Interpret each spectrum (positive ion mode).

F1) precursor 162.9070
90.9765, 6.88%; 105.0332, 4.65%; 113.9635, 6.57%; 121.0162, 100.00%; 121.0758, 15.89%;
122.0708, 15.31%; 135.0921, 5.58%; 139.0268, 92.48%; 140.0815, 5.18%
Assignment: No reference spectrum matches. No confident formula. It comes off at 324 s.

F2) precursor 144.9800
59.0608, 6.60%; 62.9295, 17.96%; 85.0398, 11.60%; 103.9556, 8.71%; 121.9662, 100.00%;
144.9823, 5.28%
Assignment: Likely inorganic or metal-containing ion. A better scan would help confirm this. It comes off at 339 s.

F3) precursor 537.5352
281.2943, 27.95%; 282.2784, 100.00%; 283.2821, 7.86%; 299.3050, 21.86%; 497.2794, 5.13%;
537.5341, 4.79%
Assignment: [M+H]+ of C34H68N2O2; a weak lead is N-[2-(hexadecanoylamino)ethyl]hexadecanamide, CCCCCCCCCCCCCCCC(=O)NCCNC(=O)CCCCCCCCCCCCCCC or something close to it. Class: Fatty Acyls. It comes off at 331 s.
Ranked candidates for C34H68N2O2 [M+H]+: N-[2-(hexadecanoylamino)ethyl]hexadecanamide, CCCCCCCCCCCCCCCC(=O)NCCNC(=O)CCCCCCCCCCCCCCC: 0.68; none of these: 0.32
Peaks: 537.5341 = precursor; 299.3050 = C18H39N2O+; 282.2784 = C18H36NO+; 281.2943 = C18H37N2+

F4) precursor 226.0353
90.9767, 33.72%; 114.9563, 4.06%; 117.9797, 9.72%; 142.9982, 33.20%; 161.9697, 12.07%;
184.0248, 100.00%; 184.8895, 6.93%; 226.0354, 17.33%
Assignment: Likely inorganic or metal-containing ion. A better scan would help confirm this. It comes off at 337 s.

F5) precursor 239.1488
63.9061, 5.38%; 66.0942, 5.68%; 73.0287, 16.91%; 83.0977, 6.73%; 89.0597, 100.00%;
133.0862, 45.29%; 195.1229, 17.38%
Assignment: [M+H]+ of C10H22O6, probably pentaethylene glycol, OCCOCCOCCOCCOCCO. Class: Organooxygen compounds. It comes off at 354 s.
Ranked candidates for C10H22O6 [M+H]+: pentaethylene glycol, OCCOCCOCCOCCOCCO: 0.86; none of these: 0.14
Peaks: 195.1229 = C8H19O5+ (C2H4O lost); 133.0862 = C6H13O3+ (*CCOCCOCCO); 89.0597 = C4H9O2+ (*CCOCCO); 73.0287 = C3H5O2+

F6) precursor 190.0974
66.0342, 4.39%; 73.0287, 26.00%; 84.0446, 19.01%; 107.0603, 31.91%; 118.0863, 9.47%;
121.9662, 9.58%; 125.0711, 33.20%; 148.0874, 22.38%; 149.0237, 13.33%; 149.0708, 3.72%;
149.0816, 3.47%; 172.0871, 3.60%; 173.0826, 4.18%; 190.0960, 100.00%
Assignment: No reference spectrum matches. No confident formula. Precursor loses H2O to 172.0871, C2H2O to 148.0874. Small ions: 107.0603 C6H7N2+, 84.0446 C4H6NO+, 66.0342 C4H4N+. Often a marker: 84.0446 (glutamate or glutamine fragment); isomers are possible. It comes off at 325 s.

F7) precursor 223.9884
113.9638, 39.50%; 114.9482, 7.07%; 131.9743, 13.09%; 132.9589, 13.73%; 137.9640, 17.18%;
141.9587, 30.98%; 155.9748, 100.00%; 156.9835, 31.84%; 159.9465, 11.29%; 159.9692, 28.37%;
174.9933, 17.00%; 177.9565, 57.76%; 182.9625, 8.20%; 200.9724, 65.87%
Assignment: Likely inorganic or metal-containing ion. It comes off at 331 s.

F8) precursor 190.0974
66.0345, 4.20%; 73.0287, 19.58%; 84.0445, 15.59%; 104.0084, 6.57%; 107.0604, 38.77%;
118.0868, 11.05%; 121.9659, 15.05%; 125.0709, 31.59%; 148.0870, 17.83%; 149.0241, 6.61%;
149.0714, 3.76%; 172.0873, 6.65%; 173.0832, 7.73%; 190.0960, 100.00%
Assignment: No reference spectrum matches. No confident formula. Precursor loses H2O to 172.0873, C2H2O to 148.0870. Small ions: 107.0604 C6H7N2+, 84.0445 C4H6NO+, 66.0345 C4H4N+. Often a marker: 84.0445 (glutamate or glutamine fragment); isomers are possible. It comes off at 336 s.

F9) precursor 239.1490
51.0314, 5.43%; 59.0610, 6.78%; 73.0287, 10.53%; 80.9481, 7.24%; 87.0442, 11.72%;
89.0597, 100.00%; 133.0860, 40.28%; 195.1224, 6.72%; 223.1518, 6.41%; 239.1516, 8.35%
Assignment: [M+H]+ of C10H22O6, probably pentaethylene glycol, OCCOCCOCCOCCOCCO. Class: Organooxygen compounds. It comes off at 342 s.
Ranked candidates for C10H22O6 [M+H]+: pentaethylene glycol, OCCOCCOCCOCCOCCO: 0.90; none of these: 0.10
Peaks: 239.1516 = precursor; 195.1224 = C8H19O5+ (C2H4O lost); 133.0860 = C6H13O3+ (*CCOCCOCCO); 89.0597 = C4H9O2+ (*CCOCCO); 87.0442 = C4H7O2+; 73.0287 = C3H5O2+

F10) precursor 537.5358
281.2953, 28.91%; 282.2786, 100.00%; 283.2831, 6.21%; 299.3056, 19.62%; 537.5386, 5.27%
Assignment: [M+H]+ of C34H68N2O2; a weak lead is N-[2-(hexadecanoylamino)ethyl]hexadecanamide, CCCCCCCCCCCCCCCC(=O)NCCNC(=O)CCCCCCCCCCCCCCC or something close to it. Class: Fatty Acyls. It comes off at 341 s.
Ranked candidates for C34H68N2O2 [M+H]+: N-[2-(hexadecanoylamino)ethyl]hexadecanamide, CCCCCCCCCCCCCCCC(=O)NCCNC(=O)CCCCCCCCCCCCCCC: 0.68; none of these: 0.32
Peaks: 537.5386 = precursor; 299.3056 = C18H39N2O+; 282.2786 = C18H36NO+; 281.2953 = C18H37N2+

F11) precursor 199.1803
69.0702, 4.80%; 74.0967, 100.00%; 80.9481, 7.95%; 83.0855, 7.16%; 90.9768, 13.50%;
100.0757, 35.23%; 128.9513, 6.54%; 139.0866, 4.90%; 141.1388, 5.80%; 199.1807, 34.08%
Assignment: Likely formula C11H22N2O ([M+H]+, ion C11H23N2O+). It comes off at 332 s.
Ranked candidates for C11H22N2O [M+H]+: 3-cyclohexyl-1,1-diethylurea, CCN(CC)C(=O)NC1CCCCC1: 0.36; none of these: 0.64
Peaks: 199.1807 = precursor; 141.1388 = C8H17N2+ (C3H6O lost); 100.0757 = C5H10NO+ (C6H13N lost); 83.0855 = C6H11+; 74.0967 = C4H12N+; 69.0702 = C5H9+

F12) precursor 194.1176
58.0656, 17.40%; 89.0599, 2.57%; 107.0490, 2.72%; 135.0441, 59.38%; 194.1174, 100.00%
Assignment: Likely formula C11H16NO2 ([M]+, ion C11H16NO2+). It comes off at 335 s.
Ranked candidates for C11H16NO2 [M]+: (4-carboxyphenyl)methyl-trimethylazanium, C[N+](C)(C)Cc1ccc(C(=O)O)cc1: 0.57; (3-carboxyphenyl)methyl-trimethylazanium, C[N+](C)(C)Cc1cccc(C(=O)O)c1: 0.06; none of these: 0.37
Peaks: 194.1174 = precursor; 135.0441 = C8H7O2+ (C3H9N lost); 107.0490 = C7H7O+ (C4H9NO lost); 58.0656 = C3H8N+

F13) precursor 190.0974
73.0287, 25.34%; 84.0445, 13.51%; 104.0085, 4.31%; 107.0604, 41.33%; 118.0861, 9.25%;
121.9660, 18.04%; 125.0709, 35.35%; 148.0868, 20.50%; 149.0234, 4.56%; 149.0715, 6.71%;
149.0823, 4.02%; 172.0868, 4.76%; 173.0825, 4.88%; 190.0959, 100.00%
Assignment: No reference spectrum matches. No confident formula. Precursor loses H2O to 172.0868, C2H2O to 148.0868. Small ions: 148.0868 C8H10N3+, 107.0604 C6H7N2+, 84.0445 C4H6NO+. Often a marker: 84.0445 (glutamate or glutamine fragment); isomers are possible. It comes off at 330 s.

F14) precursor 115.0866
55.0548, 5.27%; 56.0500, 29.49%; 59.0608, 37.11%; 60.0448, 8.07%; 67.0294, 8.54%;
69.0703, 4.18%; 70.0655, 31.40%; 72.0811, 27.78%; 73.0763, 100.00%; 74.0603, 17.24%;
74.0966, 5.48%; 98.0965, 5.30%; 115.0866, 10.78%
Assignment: Likely formula C5H10N2O ([M+H]+, ion C5H11N2O+). It comes off at 339 s.
Ranked candidates for C5H10N2O [M+H]+: N-(1-aminopropylidene)acetamide, CCC(N)=NC(C)=O: 0.06; N-ethanimidoyl-N-methylacetamide, CC(=N)N(C)C(C)=O: 0.05; none of these: 0.89
Peaks: 115.0866 = precursor; 74.0603 = C3H8NO+ (C2H3N lost); 73.0763 = C3H9N2+ (C2H2O lost); 72.0811 = C4H10N+ (HNCO lost); 70.0655 = C4H8N+ (CH3NO lost); 67.0294 = C3H3N2+ (C2H8O lost); 60.0448 = C2H6NO+ (C3H5N lost); 59.0608 = C2H7N2+ (C3H4O lost); 56.0500 = C3H6N+ (C2H5NO lost); 55.0548 = C4H7+ (CH4N2O lost)

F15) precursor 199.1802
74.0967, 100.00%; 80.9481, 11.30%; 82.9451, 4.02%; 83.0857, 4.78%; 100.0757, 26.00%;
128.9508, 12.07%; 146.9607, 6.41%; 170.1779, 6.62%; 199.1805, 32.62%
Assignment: Likely formula C11H22N2O ([M+H]+, ion C11H23N2O+). It comes off at 321 s.
Ranked candidates for C11H22N2O [M+H]+: 3-cyclohexyl-1,1-diethylurea, CCN(CC)C(=O)NC1CCCCC1: 0.36; none of these: 0.64
Peaks: 199.1805 = precursor; 100.0757 = C5H10NO+ (C6H13N lost); 83.0857 = C6H11+; 74.0967 = C4H12N+

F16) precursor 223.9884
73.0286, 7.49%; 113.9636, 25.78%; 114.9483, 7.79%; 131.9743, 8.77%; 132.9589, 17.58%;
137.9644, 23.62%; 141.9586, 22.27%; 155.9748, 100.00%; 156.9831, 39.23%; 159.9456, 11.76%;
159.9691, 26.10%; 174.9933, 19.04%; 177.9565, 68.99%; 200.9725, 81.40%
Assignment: Likely inorganic or metal-containing ion. It comes off at 353 s.

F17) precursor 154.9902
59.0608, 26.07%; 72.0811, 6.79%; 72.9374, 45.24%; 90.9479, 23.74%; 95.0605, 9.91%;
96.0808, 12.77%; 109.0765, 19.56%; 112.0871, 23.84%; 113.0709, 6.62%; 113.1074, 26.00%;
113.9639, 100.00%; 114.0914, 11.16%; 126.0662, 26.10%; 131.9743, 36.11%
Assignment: Reads as iron adduct ion (FeC4H7N2O+). It comes off at 335 s.

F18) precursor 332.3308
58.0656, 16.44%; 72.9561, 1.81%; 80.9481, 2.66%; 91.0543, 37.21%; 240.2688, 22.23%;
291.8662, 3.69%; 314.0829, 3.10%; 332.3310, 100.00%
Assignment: [M]+ of C23H42N; probably Benzyl-dimethyl-tetradecylammonium, CCCCCCCCCCCCCC[N+](C)(C)Cc1ccccc1 or a near isomer. Class: Benzene and substituted derivatives. It comes off at 329 s.
Ranked candidates for C23H42N [M]+: Benzyl-dimethyl-tetradecylammonium, CCCCCCCCCCCCCC[N+](C)(C)Cc1ccccc1: 0.85; none of these: 0.15
Peaks: 332.3310 = precursor; 240.2688 = C16H34N+ (C7H8 lost); 91.0543 = C7H7+; 58.0656 = C3H8N+

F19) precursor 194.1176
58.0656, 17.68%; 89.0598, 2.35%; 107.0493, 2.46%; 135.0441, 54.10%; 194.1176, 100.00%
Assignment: Likely formula C11H16NO2 ([M]+, ion C11H16NO2+). It comes off at 324 s.
Ranked candidates for C11H16NO2 [M]+: (4-carboxyphenyl)methyl-trimethylazanium, C[N+](C)(C)Cc1ccc(C(=O)O)cc1: 0.57; (3-carboxyphenyl)methyl-trimethylazanium, C[N+](C)(C)Cc1cccc(C(=O)O)c1: 0.06; none of these: 0.37
Peaks: 194.1176 = precursor; 135.0441 = C8H7O2+ (C3H9N lost); 107.0493 = C7H7O+ (C4H9NO lost); 58.0656 = C3H8N+

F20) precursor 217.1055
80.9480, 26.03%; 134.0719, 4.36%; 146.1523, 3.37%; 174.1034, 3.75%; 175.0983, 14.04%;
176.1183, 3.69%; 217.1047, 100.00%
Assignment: Likely inorganic or metal-containing ion. A better scan would help confirm this. It comes off at 354 s.

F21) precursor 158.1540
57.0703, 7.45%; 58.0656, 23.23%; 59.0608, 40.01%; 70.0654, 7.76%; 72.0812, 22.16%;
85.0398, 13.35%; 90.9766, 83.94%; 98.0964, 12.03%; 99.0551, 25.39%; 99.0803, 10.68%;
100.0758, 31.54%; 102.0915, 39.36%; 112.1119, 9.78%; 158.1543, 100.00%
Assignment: Ion formula C9H20NO+; adduct and structure open. It comes off at 335 s.

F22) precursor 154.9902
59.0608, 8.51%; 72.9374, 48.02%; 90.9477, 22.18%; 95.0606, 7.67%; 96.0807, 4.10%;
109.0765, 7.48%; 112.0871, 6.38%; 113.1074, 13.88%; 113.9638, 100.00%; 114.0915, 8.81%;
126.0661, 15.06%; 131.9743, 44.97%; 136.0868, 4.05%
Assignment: Reads as iron adduct ion (FeC4H7N2O+). It comes off at 323 s.

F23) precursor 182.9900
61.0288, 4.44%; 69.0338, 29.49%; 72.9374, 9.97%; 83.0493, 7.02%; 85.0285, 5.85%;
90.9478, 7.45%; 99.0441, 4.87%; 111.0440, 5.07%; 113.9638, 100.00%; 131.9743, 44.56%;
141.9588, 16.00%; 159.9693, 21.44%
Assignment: Likely inorganic or metal-containing ion. A better scan would help confirm this. It comes off at 333 s.

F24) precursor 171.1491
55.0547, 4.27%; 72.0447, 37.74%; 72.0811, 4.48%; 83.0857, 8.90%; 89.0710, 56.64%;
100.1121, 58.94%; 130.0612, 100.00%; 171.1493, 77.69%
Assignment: Likely formula C9H18N2O ([M+H]+, ion C9H19N2O+). It comes off at 360 s.
Peaks: 171.1493 = precursor; 100.1121 = C6H14N+ (C3H5NO lost); 89.0710 = C3H9N2O+ (C6H10 lost); 83.0857 = C6H11+ (C3H8N2O lost); 72.0811 = C4H10N+ (C5H9NO lost); 72.0447 = C3H6NO+ (C6H13N lost); 55.0547 = C4H7+

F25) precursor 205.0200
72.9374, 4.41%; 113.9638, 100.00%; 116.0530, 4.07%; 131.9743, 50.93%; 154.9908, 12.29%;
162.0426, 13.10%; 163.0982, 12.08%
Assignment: Likely inorganic or metal-containing ion. It comes off at 330 s.

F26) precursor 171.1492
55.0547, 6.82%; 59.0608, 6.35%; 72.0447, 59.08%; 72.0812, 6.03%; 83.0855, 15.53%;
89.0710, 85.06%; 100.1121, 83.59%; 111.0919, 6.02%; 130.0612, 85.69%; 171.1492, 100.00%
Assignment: Likely formula C9H18N2O ([M+H]+, ion C9H19N2O+). It comes off at 339 s.
Peaks: 171.1492 = precursor; 111.0919 = C6H11N2+ (C3H8O lost); 100.1121 = C6H14N+ (C3H5NO lost); 89.0710 = C3H9N2O+ (C6H10 lost); 83.0855 = C6H11+ (C3H8N2O lost); 72.0812 = C4H10N+ (C5H9NO lost); 72.0447 = C3H6NO+ (C6H13N lost); 59.0608 = C2H7N2+; 55.0547 = C4H7+

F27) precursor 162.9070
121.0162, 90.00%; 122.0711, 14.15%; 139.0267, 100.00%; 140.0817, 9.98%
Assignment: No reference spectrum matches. No confident formula. It comes off at 346 s.

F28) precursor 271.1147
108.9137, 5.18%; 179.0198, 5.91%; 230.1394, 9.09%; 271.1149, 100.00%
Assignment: Likely inorganic or metal-containing ion. A better scan would help confirm this. It comes off at 337 s.

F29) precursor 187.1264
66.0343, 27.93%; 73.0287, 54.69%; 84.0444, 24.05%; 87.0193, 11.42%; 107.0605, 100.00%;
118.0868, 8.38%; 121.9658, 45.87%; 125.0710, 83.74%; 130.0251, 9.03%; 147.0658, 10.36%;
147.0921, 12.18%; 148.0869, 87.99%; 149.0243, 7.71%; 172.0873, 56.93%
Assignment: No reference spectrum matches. No confident formula. It comes off at 345 s.

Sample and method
Instrument: Q Exactive
Method: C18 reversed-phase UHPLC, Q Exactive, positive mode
Run type: blank
Dataset: EMP 500 Metabolomics
MassIVE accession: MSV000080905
